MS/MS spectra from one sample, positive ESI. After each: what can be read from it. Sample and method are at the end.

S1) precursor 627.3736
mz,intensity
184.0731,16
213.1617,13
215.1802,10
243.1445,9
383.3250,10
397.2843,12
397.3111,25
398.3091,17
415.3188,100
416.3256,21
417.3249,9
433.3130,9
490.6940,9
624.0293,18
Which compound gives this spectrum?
Ion C33H55O11+, likely [M+H]+ of C33H54O11; structure open. Elutes at 6.1 min.

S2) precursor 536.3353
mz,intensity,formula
86.0966,4,C5H12N+
104.1070,14,C5H14NO+
124.9997,9,C2H6O4P+
166.0621,2,
184.0734,100,
185.0756,6,
186.0799,2,
518.3255,76,C26H49NO7P+
519.3294,20,
520.3301,4,
536.3308,3,
Identity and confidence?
Ion C26H51NO8P+, likely [M+H]+ of C26H50NO8P; structure open. Likely class: Glycerophospholipids. (p = 0.81). Elutes at 6.1 min.

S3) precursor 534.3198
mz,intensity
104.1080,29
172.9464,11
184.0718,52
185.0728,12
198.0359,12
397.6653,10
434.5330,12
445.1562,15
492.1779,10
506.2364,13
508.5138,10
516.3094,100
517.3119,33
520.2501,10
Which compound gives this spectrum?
Ion formula probably C26H49NO8P+. A better scan would help confirm this. Elutes at 5.8 min.

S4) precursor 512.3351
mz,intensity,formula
86.0976,7,
104.1073,36,C5H14NO+
105.1096,3,
125.0008,8,C2H6O4P+
164.0659,3,
184.0738,81,
185.0803,3,
213.1648,4,
287.1199,3,
311.2589,4,C19H35O3+
422.0043,3,
494.3231,7,C24H49NO7P+
495.3361,6,
512.3360,100,precursor
Annotation?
Tentatively the lipid LPC 16:0;O (C24H50NO8P, [M+H]+). (p = 0.93). Elutes at 5.9 min.

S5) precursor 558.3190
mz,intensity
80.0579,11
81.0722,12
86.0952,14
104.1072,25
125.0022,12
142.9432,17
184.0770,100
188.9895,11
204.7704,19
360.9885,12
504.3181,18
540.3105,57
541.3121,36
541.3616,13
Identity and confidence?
Ion C28H49NO8P+, likely [M+H]+ of C28H48NO8P; structure open. Elutes at 5.9 min.

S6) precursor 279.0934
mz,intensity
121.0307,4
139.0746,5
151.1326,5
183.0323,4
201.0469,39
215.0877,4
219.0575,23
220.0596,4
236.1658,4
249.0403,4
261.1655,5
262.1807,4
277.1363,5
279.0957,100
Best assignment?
Losses from the precursor: C6H6 to 201.0469. No formula scored well. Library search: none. Elutes at 5.8 min.

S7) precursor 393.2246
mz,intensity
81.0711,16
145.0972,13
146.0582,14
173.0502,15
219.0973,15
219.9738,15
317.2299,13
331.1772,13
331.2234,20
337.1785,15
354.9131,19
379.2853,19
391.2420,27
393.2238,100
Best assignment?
Small ions: 145.0972 C6H13N2O2+. No formula scored well. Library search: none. Elutes at 5.8 min.

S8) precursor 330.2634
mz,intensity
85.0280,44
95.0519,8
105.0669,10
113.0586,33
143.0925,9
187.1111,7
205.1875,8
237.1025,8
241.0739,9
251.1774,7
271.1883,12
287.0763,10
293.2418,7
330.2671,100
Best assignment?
Small ions: 85.0280 C4H5O2+. No formula scored well. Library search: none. Elutes at 5.9 min.

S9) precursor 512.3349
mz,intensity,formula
86.0961,4,C5H12N+
104.1061,26,C5H14NO+
124.0802,2,
124.9995,8,C2H6O4P+
167.0668,2,
184.0728,78,
185.0766,6,
258.1065,2,
311.2596,3,
335.2226,3,
339.0045,2,
494.3239,3,
495.3339,3,
512.3342,100,precursor
Best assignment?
Ion C24H51NO8P+, likely [M+H]+ of C24H50NO8P; structure open. A better scan would help confirm this. (p = 0.74). Elutes at 5.9 min.

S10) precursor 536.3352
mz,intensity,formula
86.0963,3,
125.0006,5,C2H6O4P+
184.0735,100,
185.0776,6,
518.3242,37,C26H49NO7P+
519.3291,11,
Annotation?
Ion C26H51NO8P+, likely [M+H]+ of C26H50NO8P; structure open. Likely class: Glycerophospholipids. (p = 0.80). Elutes at 6.0 min.

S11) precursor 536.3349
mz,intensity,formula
124.9994,7,C2H6O4P+
184.0732,100,
185.0772,7,
518.3239,58,C26H49NO7P+
519.3275,13,
520.3270,5,
536.3282,3,
What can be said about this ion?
Ion C26H51NO8P+, likely [M+H]+ of C26H50NO8P; structure open. Likely class: Glycerophospholipids. (p = 0.80). Elutes at 6.1 min.

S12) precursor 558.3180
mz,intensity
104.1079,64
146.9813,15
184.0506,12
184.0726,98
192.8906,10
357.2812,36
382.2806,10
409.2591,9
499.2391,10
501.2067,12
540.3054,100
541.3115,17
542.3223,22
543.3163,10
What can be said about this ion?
Ion formula probably C28H49NO8P+. Elutes at 6.1 min.

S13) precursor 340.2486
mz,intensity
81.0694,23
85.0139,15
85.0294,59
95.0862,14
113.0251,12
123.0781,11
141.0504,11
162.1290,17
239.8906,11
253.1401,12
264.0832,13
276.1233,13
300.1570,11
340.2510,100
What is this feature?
Small ions: 81.0694 C6H9+. No formula scored well. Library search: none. Elutes at 5.8 min.

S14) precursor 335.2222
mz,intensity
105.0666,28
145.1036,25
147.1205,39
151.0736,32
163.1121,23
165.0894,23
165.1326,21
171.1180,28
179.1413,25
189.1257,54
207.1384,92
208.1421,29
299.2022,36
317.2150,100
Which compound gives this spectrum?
Composition C20H31O4+; not identified further. Elutes at 6.0 min.

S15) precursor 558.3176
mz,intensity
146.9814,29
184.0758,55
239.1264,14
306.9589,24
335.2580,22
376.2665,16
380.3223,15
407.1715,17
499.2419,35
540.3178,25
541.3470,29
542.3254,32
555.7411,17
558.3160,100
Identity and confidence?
Ion formula probably C28H49NO8P+. A better scan would help confirm this. Elutes at 6.0 min.

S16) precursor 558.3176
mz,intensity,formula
86.0958,7,C5H12N+
104.1063,49,C5H14NO+
124.9998,12,
146.9822,29,C2H5NaO4P+
184.0732,78,
185.0770,8,
499.2422,60,C23H41NaO8P+
540.3063,13,C26H48NNaO7P+
541.3048,12,
542.3209,29,
543.3270,9,
555.3109,18,
555.8161,14,
558.3184,100,precursor
Which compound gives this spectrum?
Ion formula probably C26H50NNaO8P+. Likely class: Glycerophospholipids. (p = 0.83). Elutes at 6.1 min.

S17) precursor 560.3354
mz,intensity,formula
104.1059,73,
105.1087,10,
124.9996,14,C2H6O4P+
142.9411,10,
184.0735,100,
499.2437,7,
525.3192,5,
540.3122,44,
541.3138,20,
542.3248,90,C28H49NO7P+
543.3314,38,C28H50NO7P+•
544.3124,8,
544.3517,6,
558.3153,13,
Which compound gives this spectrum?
Probably LPC 20:4;O, C28H50NO8P, as [M+H]+. (p = 0.75). Elutes at 6.1 min.

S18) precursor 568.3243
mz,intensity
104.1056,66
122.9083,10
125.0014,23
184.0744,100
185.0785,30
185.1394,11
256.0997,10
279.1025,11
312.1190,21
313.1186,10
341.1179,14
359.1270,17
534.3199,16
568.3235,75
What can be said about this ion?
Ion formula probably C26H51NO10P+. A better scan would help confirm this. Elutes at 5.7 min.

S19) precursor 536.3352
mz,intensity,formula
86.0965,2,
104.1072,23,C5H14NO+
124.9993,6,C2H6O4P+
184.0736,64,
185.0771,4,
500.3130,3,
518.3252,100,C26H49NO7P+
519.3282,28,
520.3306,5,
536.3375,4,precursor
Best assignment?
Ion C26H51NO8P+, likely [M+H]+ of C26H50NO8P; structure open. Likely class: Glycerophospholipids. (p = 0.81). Elutes at 6.2 min.

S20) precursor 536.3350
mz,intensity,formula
86.0941,4,
104.1067,13,C5H14NO+
124.9985,8,
166.0605,5,
184.0733,100,
185.0751,12,
223.0030,3,
258.1108,4,
311.8798,3,
319.2362,3,
516.3057,7,
517.3139,7,
518.3290,51,
519.3305,16,
Annotation?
Ion C26H51NO8P+, likely [M+H]+ of C26H50NO8P; structure open. A better scan would help confirm this. (p = 0.83). Elutes at 6.1 min.

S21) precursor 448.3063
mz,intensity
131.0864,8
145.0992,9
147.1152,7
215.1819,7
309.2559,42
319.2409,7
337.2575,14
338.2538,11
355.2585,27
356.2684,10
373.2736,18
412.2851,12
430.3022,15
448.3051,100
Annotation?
Composition C26H42NO5+; not identified further. A better scan would help confirm this. Elutes at 5.9 min.

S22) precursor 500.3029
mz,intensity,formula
126.0220,26,C2H8NO3S+
131.0866,8,
135.1151,9,
147.1208,7,C8H19S+
215.1800,8,C16H23+
217.1545,7,
290.0968,7,
339.2661,16,
462.7684,6,
464.2828,100,C26H42NO4S+
465.2814,28,
482.2498,7,
482.2979,18,
498.2717,6,
Which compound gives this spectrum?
[M+H]+ of C26H45NO6S; a weak lead is Taurodeoxycholic acid, CC(CCC(=O)NCCS(=O)(=O)O)C1CCC2C3CCC4CC(O)CCC4(C)C3CC(O)C12C or something close to it. Likely class: Steroids and steroid derivatives. (p = 0.56). Elutes at 5.8 min.
Possible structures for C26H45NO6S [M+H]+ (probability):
- 0.26 Taurodeoxycholic acid, CC(CCC(=O)NCCS(=O)(=O)O)C1CCC2C3CCC4CC(O)CCC4(C)C3CC(O)C12C
- 0.05 Taurochenodeoxycholic acid, CC(CCC(=O)NCCS(=O)(=O)O)C1CCC2C3C(O)CC4CC(O)CCC4(C)C3CCC12C
- 0.69 other

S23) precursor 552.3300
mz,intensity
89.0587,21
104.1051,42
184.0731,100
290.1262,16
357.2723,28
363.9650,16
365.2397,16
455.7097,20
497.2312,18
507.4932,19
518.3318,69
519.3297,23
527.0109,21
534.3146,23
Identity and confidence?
Ion formula probably C26H51NO9P+. Elutes at 6.1 min.

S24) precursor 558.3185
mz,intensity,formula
86.0963,13,C5H12N+
104.1059,40,
125.0022,9,
184.0732,100,
240.0999,7,C8H19NO5P+
477.2605,8,C23H42O8P+
489.1906,6,
504.3081,8,C25H47NO7P+
522.2903,8,
540.3110,86,
541.2430,8,
541.3162,39,
556.3075,11,
558.3218,10,precursor
Which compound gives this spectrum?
Ion C28H49NO8P+, likely [M+H]+ of C28H48NO8P; structure open. Likely class: Glycerophospholipids. (p = 0.77). Elutes at 5.9 min.

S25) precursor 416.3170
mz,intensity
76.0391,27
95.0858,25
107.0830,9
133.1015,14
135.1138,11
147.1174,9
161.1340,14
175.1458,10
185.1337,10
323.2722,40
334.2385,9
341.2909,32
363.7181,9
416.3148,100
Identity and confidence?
[M+H-H2O]+ of C26H43NO4; a weak lead is Glycolithocholic acid, CC(CCC(=O)NCC(=O)O)C1CCC2C3CCC4CC(O)CCC4(C)C3CCC12C or something close to it. Elutes at 6.1 min.

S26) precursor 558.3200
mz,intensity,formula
104.1086,25,
125.0011,21,
177.0457,6,
184.0735,88,
504.3250,11,
505.3293,8,
506.5788,9,
522.3234,8,
540.3082,100,C28H47NO7P+
541.3088,33,
542.3280,11,
543.3257,7,
556.3099,12,
558.3207,9,precursor
Identity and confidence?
Composition C28H49NO8P+; not identified further. A better scan would help confirm this. (p = 0.94). Elutes at 6.0 min.

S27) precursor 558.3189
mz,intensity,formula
104.1068,55,C5H14NO+
118.0777,6,
124.9995,11,C2H6O4P+
166.0627,8,C5H13NO3P+
184.0737,100,
185.0750,8,
191.9966,6,
243.1608,14,C16H21NO+•
355.2628,6,C24H35O2+
525.3145,7,
540.3081,92,C28H47NO7P+
541.3144,46,
542.3248,42,
543.3228,14,
Best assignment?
Ion C28H49NO8P+, likely [M+H]+ of C28H48NO8P; structure open. Likely class: Glycerophospholipids. (p = 0.86). Elutes at 6.1 min.

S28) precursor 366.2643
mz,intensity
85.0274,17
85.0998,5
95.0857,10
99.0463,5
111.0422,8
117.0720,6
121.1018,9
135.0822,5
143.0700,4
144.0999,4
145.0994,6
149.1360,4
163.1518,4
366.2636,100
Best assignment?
Ion formula probably C21H36NO4+. Elutes at 6.0 min.

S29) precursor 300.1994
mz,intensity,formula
79.0539,10,C6H7+
81.0682,8,
93.0702,11,C7H9+
121.0993,12,
123.1151,9,
139.0748,14,C8H11O2+
161.1333,10,C12H17+
163.1478,100,C12H19+
187.1464,9,
205.1578,23,C14H21O+
223.1707,35,
283.1732,62,C16H27O2S+
284.1738,16,
300.2039,19,
Identity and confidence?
Ion formula probably C16H30NO2S+. A better scan would help confirm this. (p = 0.81). Elutes at 5.8 min.

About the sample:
Species: Homo sapiens
Instrument: maXis 4G
Study design: Blood plasma from a twin cohort with healthy individuals and patients with liver cirrhosis (NAFLD), plus mouse samples from germ-free and specific-pathogen-free animals, profiled by untargeted LC-MS metabolomics. The design supports comparing cirrhosis with healthy plasma.
Preparation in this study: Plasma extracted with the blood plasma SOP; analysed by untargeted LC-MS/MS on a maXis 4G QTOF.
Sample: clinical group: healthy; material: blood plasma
Study: Nobel twin study blood plasma
Tags: blood, serum, twins, NAFLD, Cirrhosis
